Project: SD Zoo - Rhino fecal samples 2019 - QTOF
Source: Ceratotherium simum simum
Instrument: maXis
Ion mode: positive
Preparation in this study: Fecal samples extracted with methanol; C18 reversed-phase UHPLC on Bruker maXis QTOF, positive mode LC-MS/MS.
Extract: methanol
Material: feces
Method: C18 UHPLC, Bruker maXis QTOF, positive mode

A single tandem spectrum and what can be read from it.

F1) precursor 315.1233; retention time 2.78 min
MEDIUM [10 to 30%]	108.0520, 131.0477, 131.0859 [C10H11+], 133.0650 [C9H9O+], 144.0575 [C10H8O+•], 145.0651 [C10H9O+], 147.0440 [C9H7O2+], 149.0596 [C9H9O2+], 159.0798 [C11H11O+], 169.0691, 173.0606, 175.0755 [C11H11O2+], 197.0606, 198.0654, 199.0761, 207.0803 [C15H11O+], 209.0959 [C15H13O+], 218.0742, 219.0807 [C16H11O+ (C2H8O4 lost)], 225.0546 [C14H9O3+ (C4H10O2 lost)], 233.0961 [C17H13O+ (CH6O4 lost)], 239.0696 [C15H11O3+ (C3H8O2 lost)], 247.0736, 249.0902 [C17H13O2+ (CH6O3 lost)], 252.0786 [C16H12O3+•], 261.0928, 263.0734, 264.0768 [C17H12O3+•], 267.0997
LARGE [over 30%]	107.0498 [C7H7O+], 123.0443 [C7H7O2+], 157.0651 [C11H9O+], 161.0580, 226.0625 [C14H10O3+•], 227.0694 [C14H11O3+ (C4H8O2 lost)], 279.1018 [C18H15O3+ (2 H2O lost)]
Result: Ion C18H19O5+, likely [M+H]+ of C18H18O5; structure open. (p = 0.78).
Possible structures for C18H18O5 [M+H]+ (probability): 6-Hydroxyenterolactone, O=C1OCC(Cc2cccc(O)c2)C1Cc1cc(O)ccc1O: 0.05; 4'-Hydroxyenterolactone, O=C1OCC(Cc2ccc(O)c(O)c2)C1Cc1cccc(O)c1: 0.05; 2'-Hydroxyenterolactone, O=C1OCC(Cc2cccc(O)c2O)C1Cc1cccc(O)c1: 0.04; 6'-Hydroxyenterolactone, O=C1OCC(Cc2cc(O)ccc2O)C1Cc1cccc(O)c1: 0.03; 2-Hydroxyenterolactone, O=C1OCC(Cc2cccc(O)c2)C1Cc1cccc(O)c1O: 0.03; something else: 0.80
